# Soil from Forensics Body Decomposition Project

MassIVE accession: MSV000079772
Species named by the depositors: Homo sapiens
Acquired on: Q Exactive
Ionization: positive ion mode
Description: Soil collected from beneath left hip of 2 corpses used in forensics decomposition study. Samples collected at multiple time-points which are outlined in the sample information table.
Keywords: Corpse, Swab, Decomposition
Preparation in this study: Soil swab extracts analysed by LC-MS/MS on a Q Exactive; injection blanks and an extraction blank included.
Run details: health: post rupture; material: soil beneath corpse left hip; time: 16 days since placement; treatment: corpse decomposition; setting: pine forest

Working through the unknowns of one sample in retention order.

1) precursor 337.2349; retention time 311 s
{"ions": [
  {"moz": 81.070, "h": 1855, "label": "C6H9+"},
  {"moz": 83.086, "h": 822, "label": "C6H11+"},
  {"moz": 93.070, "h": 846, "label": "C7H9+"},
  {"moz": 95.086, "h": 2007, "label": "C7H11+"},
  {"moz": 97.102, "h": 613, "label": "C7H13+"},
  {"moz": 107.086, "h": 650, "label": "C8H11+"},
  {"moz": 109.101, "h": 1225, "label": "C8H13+"},
  {"moz": 121.101, "h": 759},
  {"moz": 133.101, "h": 533},
  {"moz": 135.117, "h": 562},
  {"moz": 137.096, "h": 616, "label": "C9H13O+"},
  {"moz": 319.226, "h": 717},
  {"moz": 321.241, "h": 674},
  {"moz": 337.235, "h": 10000, "label": "precursor"}
]}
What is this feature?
C18H34NaO4+; most likely C18H34O4 as [M+Na]+. No structure assigned. This scan alone may not settle the call.

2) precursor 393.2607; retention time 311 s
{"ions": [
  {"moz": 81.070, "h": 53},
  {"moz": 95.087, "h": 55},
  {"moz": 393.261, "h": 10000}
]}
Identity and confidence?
Tentative composition C21H38NaO5+. This scan alone may not settle the call.

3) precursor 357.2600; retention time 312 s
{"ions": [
  {"moz": 81.070, "h": 637, "label": "C6H9+"},
  {"moz": 84.045, "h": 509},
  {"moz": 93.070, "h": 368, "label": "C7H9+"},
  {"moz": 95.086, "h": 613, "label": "C7H11+"},
  {"moz": 97.102, "h": 369, "label": "C7H13+"},
  {"moz": 102.055, "h": 411},
  {"moz": 107.086, "h": 336, "label": "C8H11+"},
  {"moz": 109.101, "h": 423, "label": "C8H13+"},
  {"moz": 121.101, "h": 399},
  {"moz": 130.050, "h": 1294},
  {"moz": 148.060, "h": 1365},
  {"moz": 277.216, "h": 476},
  {"moz": 318.241, "h": 365},
  {"moz": 357.261, "h": 10000, "label": "precursor"}
]}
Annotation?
Tentative composition C18H38NaO5+. This ion alone may not settle the call.

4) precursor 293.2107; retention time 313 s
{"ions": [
  {"moz": 81.070, "h": 5176, "label": "C6H9+"},
  {"moz": 93.070, "h": 4053, "label": "C7H9+"},
  {"moz": 95.086, "h": 4292, "label": "C7H11+ (C11H18O3 lost)"},
  {"moz": 107.086, "h": 3433, "label": "C8H11+ (C10H18O3 lost)"},
  {"moz": 109.101, "h": 3213, "label": "C8H13+ (C10H16O3 lost)"},
  {"moz": 121.101, "h": 3318},
  {"moz": 125.096, "h": 3250, "label": "C8H13O+ (C10H16O2 lost)"},
  {"moz": 133.101, "h": 3274},
  {"moz": 137.096, "h": 3184, "label": "C9H13O+ (C9H16O2 lost)"},
  {"moz": 151.112, "h": 4312, "label": "C10H15O+ (C8H14O2 lost)"},
  {"moz": 247.205, "h": 4192, "label": "C17H27O+ (CH2O2 lost)"},
  {"moz": 275.200, "h": 3479, "label": "C18H27O2+ (H2O lost)"},
  {"moz": 277.216, "h": 7300},
  {"moz": 293.211, "h": 10000, "label": "precursor"}
]}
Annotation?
Composition C18H29O3+; not identified further. Class: Fatty Acyls.

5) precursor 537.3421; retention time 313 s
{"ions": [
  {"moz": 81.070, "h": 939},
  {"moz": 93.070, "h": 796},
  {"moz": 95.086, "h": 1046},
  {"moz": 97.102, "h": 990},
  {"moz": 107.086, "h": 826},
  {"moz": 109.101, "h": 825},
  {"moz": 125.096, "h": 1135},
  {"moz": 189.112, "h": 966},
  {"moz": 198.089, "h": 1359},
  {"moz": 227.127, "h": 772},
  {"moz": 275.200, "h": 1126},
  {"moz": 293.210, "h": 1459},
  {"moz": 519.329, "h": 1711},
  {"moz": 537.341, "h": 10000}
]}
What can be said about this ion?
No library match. Formula: undetermined. By mass alone: 125.096 C8H13O+, 109.101 C8H13+, 107.086 C8H11+, 97.102 C7H13+, 95.086 C7H11+, 93.070 C7H9+, 81.070 C6H9+.

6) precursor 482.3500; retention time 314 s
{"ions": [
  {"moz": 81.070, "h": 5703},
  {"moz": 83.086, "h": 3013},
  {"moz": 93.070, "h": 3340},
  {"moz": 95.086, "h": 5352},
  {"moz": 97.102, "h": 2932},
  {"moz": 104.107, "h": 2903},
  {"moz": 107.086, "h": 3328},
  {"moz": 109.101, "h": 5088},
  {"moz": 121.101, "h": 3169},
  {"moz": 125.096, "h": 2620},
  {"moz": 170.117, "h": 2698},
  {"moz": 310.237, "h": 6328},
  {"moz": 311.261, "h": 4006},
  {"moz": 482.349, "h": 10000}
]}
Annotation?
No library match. Formula: undetermined. By mass alone: 125.096 C8H13O+, 109.101 C8H13+, 107.086 C8H11+, 104.107 C5H14NO+, 97.102 C7H13+, 95.086 C7H11+, 93.070 C7H9+, 83.086 C6H11+, 81.070 C6H9+. Commonly read as 104.107 (choline), though other structures fit.

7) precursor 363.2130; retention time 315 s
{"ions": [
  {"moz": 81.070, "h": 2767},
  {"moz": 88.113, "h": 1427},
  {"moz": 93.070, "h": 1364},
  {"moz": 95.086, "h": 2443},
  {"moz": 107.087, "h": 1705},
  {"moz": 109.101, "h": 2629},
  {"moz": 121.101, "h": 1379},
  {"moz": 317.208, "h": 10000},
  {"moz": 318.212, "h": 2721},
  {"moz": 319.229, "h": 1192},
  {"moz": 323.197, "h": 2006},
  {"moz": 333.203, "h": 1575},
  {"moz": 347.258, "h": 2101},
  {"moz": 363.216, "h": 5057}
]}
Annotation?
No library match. Formula candidates: C17H35N2O2S2+ (score 0.33, explains 67%); C16H31N2O7+ (score 0.25, explains 67%). Precursor loses CH2O to 333.203, CH2O2 to 317.208. By mass alone: 109.101 C8H13+, 95.086 C7H11+, 93.070 C7H9+, 88.113 C5H14N+, 81.070 C6H9+.

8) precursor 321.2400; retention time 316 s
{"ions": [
  {"moz": 81.070, "h": 1154, "label": "C6H9+"},
  {"moz": 93.070, "h": 742, "label": "C7H9+"},
  {"moz": 95.050, "h": 870, "label": "C6H7O+"},
  {"moz": 95.086, "h": 1074, "label": "C7H11+"},
  {"moz": 97.102, "h": 811, "label": "C7H13+"},
  {"moz": 107.086, "h": 732, "label": "C8H11+"},
  {"moz": 109.101, "h": 899, "label": "C8H13+"},
  {"moz": 121.101, "h": 778},
  {"moz": 135.117, "h": 700},
  {"moz": 149.132, "h": 851, "label": "C11H17+ (C7H17NaO3 lost)"},
  {"moz": 179.143, "h": 854, "label": "C12H19O+ (C6H15NaO2 lost)"},
  {"moz": 263.237, "h": 728, "label": "C18H31O+ (H3NaO2 lost)"},
  {"moz": 303.231, "h": 1218},
  {"moz": 321.240, "h": 10000, "label": "precursor"}
]}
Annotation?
Tentative composition C18H34NaO3+. This scan alone may not settle the call.

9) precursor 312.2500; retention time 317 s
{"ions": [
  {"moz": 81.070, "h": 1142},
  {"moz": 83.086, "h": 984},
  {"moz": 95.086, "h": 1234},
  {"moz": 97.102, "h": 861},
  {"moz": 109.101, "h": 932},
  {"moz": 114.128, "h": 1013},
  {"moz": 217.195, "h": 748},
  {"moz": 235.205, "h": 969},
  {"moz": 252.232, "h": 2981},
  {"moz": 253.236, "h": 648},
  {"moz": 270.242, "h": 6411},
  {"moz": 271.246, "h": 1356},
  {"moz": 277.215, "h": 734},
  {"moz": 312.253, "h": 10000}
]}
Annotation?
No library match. Formula: undetermined. By mass alone: 114.128 C7H16N+, 109.101 C8H13+, 97.102 C7H13+, 95.086 C7H11+, 83.086 C6H11+, 81.070 C6H9+.

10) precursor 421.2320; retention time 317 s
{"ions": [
  {"moz": 81.070, "h": 589, "label": "C6H9+"},
  {"moz": 97.102, "h": 654, "label": "C7H13+"},
  {"moz": 146.982, "h": 3708, "label": "C2H5NaO4P+"},
  {"moz": 203.044, "h": 722, "label": "C6H13NaO4P+"},
  {"moz": 221.055, "h": 1270, "label": "C6H15NaO5P+"},
  {"moz": 252.196, "h": 831},
  {"moz": 278.211, "h": 1981},
  {"moz": 306.206, "h": 616},
  {"moz": 321.143, "h": 2974, "label": "C12H27NaO6P+ (C6H12O lost)"},
  {"moz": 324.216, "h": 791},
  {"moz": 359.254, "h": 695},
  {"moz": 376.284, "h": 1234},
  {"moz": 404.279, "h": 1107},
  {"moz": 421.232, "h": 10000, "label": "precursor"}
]}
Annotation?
Tentatively Tri(butoxyethyl)phosphate, CCCCOCCOP(=O)(OCCOCCCC)OCCOCCCC (C18H39O7P, [M+Na]+). Class: Organic phosphoric acids and derivatives.
Structure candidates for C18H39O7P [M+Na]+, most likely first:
  Tri(butoxyethyl)phosphate, CCCCOCCOP(=O)(OCCOCCCC)OCCOCCCC: 0.61
  none of these: 0.39

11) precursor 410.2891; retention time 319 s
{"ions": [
  {"moz": 81.070, "h": 1279, "label": "C6H9+"},
  {"moz": 84.045, "h": 4587, "label": "C4H6NO+"},
  {"moz": 93.070, "h": 384},
  {"moz": 95.086, "h": 1168, "label": "C7H11+"},
  {"moz": 102.055, "h": 3186, "label": "C4H8NO2+"},
  {"moz": 107.086, "h": 419, "label": "C8H11+"},
  {"moz": 109.101, "h": 648, "label": "C8H13+"},
  {"moz": 121.101, "h": 382},
  {"moz": 123.117, "h": 420, "label": "C9H15+"},
  {"moz": 130.050, "h": 8950, "label": "C5H8NO3+"},
  {"moz": 131.053, "h": 739},
  {"moz": 148.060, "h": 10000, "label": "C5H10NO4+"},
  {"moz": 149.064, "h": 719},
  {"moz": 263.237, "h": 457, "label": "C18H31O+ (C5H9NO4 lost)"}
]}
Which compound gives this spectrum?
C23H40NO5+; most likely C23H39NO5 as [M+H]+. No structure assigned. Class: Carboxylic acids and derivatives.

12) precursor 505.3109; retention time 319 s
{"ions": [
  {"moz": 81.070, "h": 541, "label": "C6H9+"},
  {"moz": 95.086, "h": 522, "label": "C7H11+"},
  {"moz": 109.101, "h": 382, "label": "C8H13+"},
  {"moz": 211.094, "h": 4585, "label": "C9H16NaO4+"},
  {"moz": 212.097, "h": 457},
  {"moz": 270.315, "h": 1940},
  {"moz": 271.318, "h": 375},
  {"moz": 291.193, "h": 361, "label": "C16H28NaO3+"},
  {"moz": 317.208, "h": 2710, "label": "C18H30NaO3+ (C9H16O4 lost)"},
  {"moz": 318.211, "h": 679},
  {"moz": 319.224, "h": 2317, "label": "C18H32NaO3+ (C9H14O4 lost)"},
  {"moz": 333.203, "h": 318},
  {"moz": 335.219, "h": 344, "label": "C18H32NaO4+ (C9H14O3 lost)"},
  {"moz": 505.312, "h": 10000, "label": "precursor"}
]}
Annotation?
C27H46NaO7+; most likely C27H46O7 as [M+Na]+. No structure assigned.

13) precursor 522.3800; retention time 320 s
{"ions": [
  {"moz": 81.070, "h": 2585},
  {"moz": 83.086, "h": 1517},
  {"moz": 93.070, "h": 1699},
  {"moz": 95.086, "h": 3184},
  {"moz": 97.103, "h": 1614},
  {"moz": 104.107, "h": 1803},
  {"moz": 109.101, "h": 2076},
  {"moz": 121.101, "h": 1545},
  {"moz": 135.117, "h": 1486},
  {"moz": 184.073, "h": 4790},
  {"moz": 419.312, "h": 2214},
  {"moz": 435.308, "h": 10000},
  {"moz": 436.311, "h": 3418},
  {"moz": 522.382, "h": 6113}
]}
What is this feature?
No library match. Formula: undetermined. By mass alone: 109.101 C8H13+, 104.107 C5H14NO+, 95.086 C7H11+, 93.070 C7H9+, 83.086 C6H11+, 81.070 C6H9+. Commonly read as 104.107 (choline), though other structures fit.

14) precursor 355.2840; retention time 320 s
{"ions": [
  {"moz": 81.070, "h": 9478, "label": "C6H9+"},
  {"moz": 83.086, "h": 5703, "label": "C6H11+"},
  {"moz": 93.070, "h": 2585, "label": "C7H9+"},
  {"moz": 95.086, "h": 10000, "label": "C7H11+"},
  {"moz": 97.102, "h": 4575, "label": "C7H13+"},
  {"moz": 107.086, "h": 2590, "label": "C8H11+"},
  {"moz": 109.101, "h": 6846, "label": "C8H13+"},
  {"moz": 121.101, "h": 3723},
  {"moz": 123.117, "h": 3560, "label": "C9H15+"},
  {"moz": 135.117, "h": 3064},
  {"moz": 245.226, "h": 2983, "label": "C18H29+ (C3H10O4 lost)"},
  {"moz": 263.237, "h": 2932, "label": "C18H31O+ (C3H8O3 lost)"},
  {"moz": 265.252, "h": 3474, "label": "C18H33O+ (C3H6O3 lost)"},
  {"moz": 355.284, "h": 6777, "label": "precursor"}
]}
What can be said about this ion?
C21H39O4+; most likely C21H38O4 as [M+H]+. No structure assigned.

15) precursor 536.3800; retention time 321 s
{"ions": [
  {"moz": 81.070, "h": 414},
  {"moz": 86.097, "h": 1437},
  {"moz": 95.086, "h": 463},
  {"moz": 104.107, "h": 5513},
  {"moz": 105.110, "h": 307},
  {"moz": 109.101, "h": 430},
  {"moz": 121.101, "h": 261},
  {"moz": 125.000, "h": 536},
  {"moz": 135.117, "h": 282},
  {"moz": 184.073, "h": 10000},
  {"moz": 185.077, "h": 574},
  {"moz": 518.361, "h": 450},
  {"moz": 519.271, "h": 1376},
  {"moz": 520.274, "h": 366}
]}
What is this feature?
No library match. Formula: undetermined. By mass alone: 104.107 C5H14NO+, 86.097 C5H12N+. Commonly read as 104.107 (choline), though other structures fit.

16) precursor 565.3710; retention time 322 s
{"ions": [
  {"moz": 81.070, "h": 522, "label": "C6H9+"},
  {"moz": 83.086, "h": 293, "label": "C6H11+"},
  {"moz": 93.070, "h": 275, "label": "C7H9+"},
  {"moz": 95.086, "h": 563, "label": "C7H11+"},
  {"moz": 109.101, "h": 411, "label": "C8H13+"},
  {"moz": 121.101, "h": 310},
  {"moz": 125.096, "h": 284, "label": "C8H13O+"},
  {"moz": 211.094, "h": 1154, "label": "C9H16NaO4+"},
  {"moz": 267.120, "h": 613, "label": "C12H20NaO5+"},
  {"moz": 321.240, "h": 427, "label": "C18H34NaO3+"},
  {"moz": 377.266, "h": 578, "label": "C21H38NaO4+ (C9H16O4 lost)"},
  {"moz": 547.360, "h": 1333, "label": "C30H52NaO7+ (H2O lost)"},
  {"moz": 548.362, "h": 540},
  {"moz": 565.372, "h": 10000, "label": "precursor"}
]}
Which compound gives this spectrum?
Tentative composition C30H54NaO8+.

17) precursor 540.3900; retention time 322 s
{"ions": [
  {"moz": 81.070, "h": 2424, "label": "C6H9+"},
  {"moz": 83.086, "h": 1515, "label": "C6H11+"},
  {"moz": 95.086, "h": 2725, "label": "C7H11+"},
  {"moz": 97.102, "h": 1505, "label": "C7H13+"},
  {"moz": 107.086, "h": 1703, "label": "C8H11+"},
  {"moz": 109.101, "h": 2091, "label": "C8H13+"},
  {"moz": 125.096, "h": 1510, "label": "C8H13O+"},
  {"moz": 170.117, "h": 1400, "label": "C9H16NO2+"},
  {"moz": 291.157, "h": 1898},
  {"moz": 293.172, "h": 2484},
  {"moz": 308.294, "h": 2771, "label": "C20H38NO+"},
  {"moz": 334.274, "h": 2010, "label": "C21H36NO2+"},
  {"moz": 352.284, "h": 10000, "label": "C21H38NO3+ (C9H16O4 lost)"},
  {"moz": 353.289, "h": 2742}
]}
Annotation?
Tentative composition C30H54NO7+. This spectrum alone may not be enough to confirm it.

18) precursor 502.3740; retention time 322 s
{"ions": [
  {"moz": 81.070, "h": 1401, "label": "C6H9+"},
  {"moz": 95.086, "h": 1449, "label": "C7H11+"},
  {"moz": 109.101, "h": 1026, "label": "C8H13+"},
  {"moz": 121.101, "h": 937},
  {"moz": 135.117, "h": 889},
  {"moz": 141.127, "h": 1000, "label": "C9H17O+"},
  {"moz": 153.127, "h": 1046, "label": "C10H17O+"},
  {"moz": 183.138, "h": 10000, "label": "C11H19O2+"},
  {"moz": 184.141, "h": 1282},
  {"moz": 251.237, "h": 2213, "label": "C17H31O+"},
  {"moz": 261.221, "h": 824, "label": "C18H29O+"},
  {"moz": 279.232, "h": 7051, "label": "C18H31O2+"},
  {"moz": 280.235, "h": 1630},
  {"moz": 297.242, "h": 2605, "label": "C18H33O3+"}
]}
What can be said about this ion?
C27H52NO7+; most likely C27H48O7 as [M+NH4]+. No structure assigned. This scan alone may not settle the call.
Structure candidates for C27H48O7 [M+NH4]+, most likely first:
  CCCCCCC(C)(C)c1ccc(OCCOCCOCCOCCOCCOCCO)cc1: 0.15
  CCCCCCCCCc1ccc(OCCOCCOCCOCCOCCOCCO)cc1: 0.10
  none of these: 0.75

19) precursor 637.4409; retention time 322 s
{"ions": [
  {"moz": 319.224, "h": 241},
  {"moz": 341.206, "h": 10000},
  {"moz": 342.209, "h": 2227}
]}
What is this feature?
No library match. Formula candidates: C35H61N2O8+ (score 0.19, explains 95%).

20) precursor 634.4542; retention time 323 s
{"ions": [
  {"moz": 85.102, "h": 2050, "label": "C6H13+"},
  {"moz": 87.045, "h": 1818, "label": "C4H7O2+"},
  {"moz": 89.060, "h": 10000, "label": "C4H9O2+"},
  {"moz": 121.065, "h": 2310, "label": "C8H9O+"},
  {"moz": 133.086, "h": 7666},
  {"moz": 147.080, "h": 1227, "label": "C10H11O+"},
  {"moz": 149.096, "h": 1063, "label": "C10H13O+"},
  {"moz": 165.091, "h": 1632, "label": "C10H13O2+"},
  {"moz": 177.112, "h": 2284, "label": "C8H17O4+"},
  {"moz": 247.205, "h": 2450, "label": "C17H27O+"},
  {"moz": 291.231, "h": 3840},
  {"moz": 301.216, "h": 1143, "label": "C20H29O2+"},
  {"moz": 317.211, "h": 1140, "label": "C20H29O3+"},
  {"moz": 617.428, "h": 1201, "label": "C33H61O10+ (NH3 lost)"}
]}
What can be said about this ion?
Tentatively Nonoxynol-9, CCCCCCCCCc1ccc(OCCOCCOCCOCCOCCOCCOCCOCCOCCO)cc1 (C33H60O10, [M+NH4]+).
Structure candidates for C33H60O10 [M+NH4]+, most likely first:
  Nonoxynol-9, CCCCCCCCCc1ccc(OCCOCCOCCOCCOCCOCCOCCOCCOCCO)cc1: 0.51
  CCCCCCC(C)(C)c1ccc(OCCOCCOCCOCCOCCOCCOCCOCCOCCO)cc1: 0.08
  CCC(C)CC(C)(CC)c1ccc(OCCOCCOCCOCCOCCOCCOCCOCCOCCO)cc1: 0.06
  CCC(C)CCC(CC)c1ccc(OCCOCCOCCOCCOCCOCCOCCOCCOCCO)cc1: 0.06
  none of these: 0.29

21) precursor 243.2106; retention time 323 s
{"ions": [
  {"moz": 81.070, "h": 1113, "label": "C6H9+ (C12H18 lost)"},
  {"moz": 83.086, "h": 1102, "label": "C6H11+ (C12H16 lost)"},
  {"moz": 97.102, "h": 3313, "label": "C7H13+ (C11H14 lost)"},
  {"moz": 107.086, "h": 1222, "label": "C8H11+ (C10H16 lost)"},
  {"moz": 125.096, "h": 4126},
  {"moz": 131.086, "h": 2103, "label": "C10H11+ (C8H16 lost)"},
  {"moz": 133.101, "h": 974},
  {"moz": 145.101, "h": 1475, "label": "C11H13+ (C7H14 lost)"},
  {"moz": 159.117, "h": 1700, "label": "C12H15+ (C6H12 lost)"},
  {"moz": 161.132, "h": 1333, "label": "C12H17+ (C6H10 lost)"},
  {"moz": 173.132, "h": 1714, "label": "C13H17+ (C5H10 lost)"},
  {"moz": 187.148, "h": 1028, "label": "C14H19+ (C4H8 lost)"},
  {"moz": 189.112, "h": 3879},
  {"moz": 243.210, "h": 10000, "label": "precursor"}
]}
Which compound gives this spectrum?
Tentative composition C18H27+.
Structure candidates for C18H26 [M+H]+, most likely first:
  octadeca-8,10-dien-6,12-diyne, CCCCCC#CC=CC=CC#CCCCCC: 0.10
  none of these: 0.90

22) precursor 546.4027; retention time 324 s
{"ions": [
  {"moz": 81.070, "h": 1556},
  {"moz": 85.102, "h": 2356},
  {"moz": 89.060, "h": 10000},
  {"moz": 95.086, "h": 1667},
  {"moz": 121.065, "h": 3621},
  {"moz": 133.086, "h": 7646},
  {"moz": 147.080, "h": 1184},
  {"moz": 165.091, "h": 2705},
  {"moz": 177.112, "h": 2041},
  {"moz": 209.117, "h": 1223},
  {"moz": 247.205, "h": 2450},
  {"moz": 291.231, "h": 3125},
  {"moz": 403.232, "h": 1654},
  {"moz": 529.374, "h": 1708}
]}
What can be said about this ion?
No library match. Formula: undetermined. By mass alone: 121.065 C8H9O+, 95.086 C7H11+, 89.060 C4H9O2+, 85.102 C6H13+, 81.070 C6H9+. Commonly read as 89.060 (polyethylene glycol unit), though other structures fit.

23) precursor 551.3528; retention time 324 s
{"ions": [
  {"moz": 81.070, "h": 299, "label": "C6H9+"},
  {"moz": 83.086, "h": 152, "label": "C6H11+"},
  {"moz": 93.071, "h": 190},
  {"moz": 95.086, "h": 283, "label": "C7H11+"},
  {"moz": 107.086, "h": 161, "label": "C8H11+"},
  {"moz": 109.101, "h": 242, "label": "C8H13+"},
  {"moz": 121.101, "h": 207},
  {"moz": 135.117, "h": 159},
  {"moz": 221.115, "h": 223, "label": "C11H18NaO3+"},
  {"moz": 319.224, "h": 171, "label": "C18H32NaO3+"},
  {"moz": 320.227, "h": 215},
  {"moz": 465.244, "h": 178},
  {"moz": 533.345, "h": 163, "label": "C29H50NaO7+ (H2O lost)"},
  {"moz": 551.355, "h": 10000, "label": "precursor"}
]}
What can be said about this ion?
Tentative composition C29H52NaO8+. This ion alone may not settle the call.

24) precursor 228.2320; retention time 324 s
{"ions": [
  {"moz": 81.070, "h": 109, "label": "C6H9+ (C8H21NO lost)"},
  {"moz": 83.086, "h": 109, "label": "C6H11+ (C8H19NO lost)"},
  {"moz": 85.102, "h": 98, "label": "C6H13+ (C8H17NO lost)"},
  {"moz": 88.076, "h": 1063, "label": "C4H10NO+ (C10H20 lost)"},
  {"moz": 95.086, "h": 75, "label": "C7H11+ (C7H19NO lost)"},
  {"moz": 97.102, "h": 115, "label": "C7H13+ (C7H17NO lost)"},
  {"moz": 100.076, "h": 58, "label": "C5H10NO+ (C9H20 lost)"},
  {"moz": 102.092, "h": 721, "label": "C5H12NO+ (C9H18 lost)"},
  {"moz": 109.101, "h": 249, "label": "C8H13+ (C6H17NO lost)"},
  {"moz": 116.107, "h": 204, "label": "C6H14NO+ (C8H16 lost)"},
  {"moz": 116.144, "h": 452, "label": "C7H18N+ (C7H12O lost)"},
  {"moz": 130.123, "h": 94, "label": "C7H16NO+ (C7H14 lost)"},
  {"moz": 186.109, "h": 60},
  {"moz": 228.232, "h": 10000, "label": "precursor"}
]}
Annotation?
Likely Tetradecanamide, CCCCCCCCCCCCCC(N)=O or a close isomer (C14H29NO, [M+H]+). Class: Fatty Acyls.
Structure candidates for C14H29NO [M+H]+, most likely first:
  Tetradecanamide, CCCCCCCCCCCCCC(N)=O: 0.79
  none of these: 0.21

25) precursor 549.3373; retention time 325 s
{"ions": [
  {"moz": 81.070, "h": 266, "label": "C6H9+"},
  {"moz": 83.086, "h": 213, "label": "C6H11+"},
  {"moz": 93.070, "h": 175, "label": "C7H9+"},
  {"moz": 95.086, "h": 304, "label": "C7H11+"},
  {"moz": 109.101, "h": 196, "label": "C8H13+"},
  {"moz": 121.101, "h": 174},
  {"moz": 175.096, "h": 161, "label": "C8H15O4+"},
  {"moz": 197.078, "h": 284, "label": "C8H14NaO4+"},
  {"moz": 253.104, "h": 322, "label": "C11H18NaO5+"},
  {"moz": 319.224, "h": 1854, "label": "C18H32NaO3+"},
  {"moz": 320.227, "h": 453},
  {"moz": 375.250, "h": 1012, "label": "C21H36NaO4+ (C8H14O4 lost)"},
  {"moz": 376.253, "h": 298},
  {"moz": 549.339, "h": 10000, "label": "precursor"}
]}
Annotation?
Tentative composition C29H50NaO8+. This ion alone may not settle the call.

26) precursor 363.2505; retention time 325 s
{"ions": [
  {"moz": 81.070, "h": 328, "label": "C6H9+"},
  {"moz": 83.086, "h": 164, "label": "C6H11+"},
  {"moz": 95.086, "h": 340, "label": "C7H11+"},
  {"moz": 97.102, "h": 170, "label": "C7H13+"},
  {"moz": 107.086, "h": 201, "label": "C8H11+"},
  {"moz": 109.101, "h": 213, "label": "C8H13+"},
  {"moz": 121.101, "h": 179},
  {"moz": 126.024, "h": 195},
  {"moz": 135.117, "h": 179},
  {"moz": 200.237, "h": 346},
  {"moz": 223.130, "h": 189, "label": "C11H20NaO3+ (C9H16O lost)"},
  {"moz": 319.268, "h": 232},
  {"moz": 321.231, "h": 202},
  {"moz": 363.250, "h": 10000, "label": "precursor"}
]}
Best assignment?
C20H36NaO4+; most likely C20H36O4 as [M+Na]+. No structure assigned.

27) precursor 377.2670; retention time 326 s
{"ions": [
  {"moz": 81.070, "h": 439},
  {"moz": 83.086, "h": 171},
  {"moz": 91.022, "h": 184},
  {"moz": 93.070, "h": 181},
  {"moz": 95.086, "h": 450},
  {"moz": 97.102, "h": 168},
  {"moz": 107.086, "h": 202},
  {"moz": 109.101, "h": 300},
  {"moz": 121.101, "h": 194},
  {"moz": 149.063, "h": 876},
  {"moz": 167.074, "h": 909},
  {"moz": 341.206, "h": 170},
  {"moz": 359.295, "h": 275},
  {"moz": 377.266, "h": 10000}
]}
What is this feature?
Composition C21H38NaO4+; not identified further. This ion alone may not settle the call.

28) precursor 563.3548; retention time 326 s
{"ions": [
  {"moz": 81.070, "h": 192, "label": "C6H9+"},
  {"moz": 125.096, "h": 223, "label": "C8H13O+"},
  {"moz": 133.065, "h": 238, "label": "C9H9O+"},
  {"moz": 189.112, "h": 192, "label": "C9H17O4+"},
  {"moz": 207.099, "h": 294, "label": "C10H16NaO3+"},
  {"moz": 211.094, "h": 422, "label": "C9H16NaO4+"},
  {"moz": 221.114, "h": 367, "label": "C11H18NaO3+"},
  {"moz": 267.120, "h": 437, "label": "C12H20NaO5+"},
  {"moz": 319.224, "h": 2072, "label": "C18H32NaO3+"},
  {"moz": 320.227, "h": 488},
  {"moz": 375.250, "h": 1215, "label": "C21H36NaO4+ (C9H16O4 lost)"},
  {"moz": 376.253, "h": 337},
  {"moz": 547.360, "h": 204},
  {"moz": 563.355, "h": 10000, "label": "precursor"}
]}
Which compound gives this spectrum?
Tentative composition C30H52NaO8+.

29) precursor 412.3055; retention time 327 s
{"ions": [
  {"moz": 81.070, "h": 452, "label": "C6H9+"},
  {"moz": 83.086, "h": 386},
  {"moz": 84.045, "h": 4583, "label": "C4H6NO+"},
  {"moz": 95.086, "h": 521, "label": "C7H11+"},
  {"moz": 97.102, "h": 313},
  {"moz": 102.055, "h": 3132, "label": "C4H8NO2+"},
  {"moz": 109.101, "h": 318},
  {"moz": 121.101, "h": 385},
  {"moz": 130.050, "h": 9497, "label": "C5H8NO3+"},
  {"moz": 131.053, "h": 588},
  {"moz": 135.117, "h": 378},
  {"moz": 148.060, "h": 10000, "label": "C5H10NO4+"},
  {"moz": 149.064, "h": 654},
  {"moz": 265.252, "h": 406, "label": "C18H33O+ (C5H9NO4 lost)"}
]}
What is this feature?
Tentatively the lipid FA 18:1 amide of glutamic acid (C23H41NO5, [M+H]+).
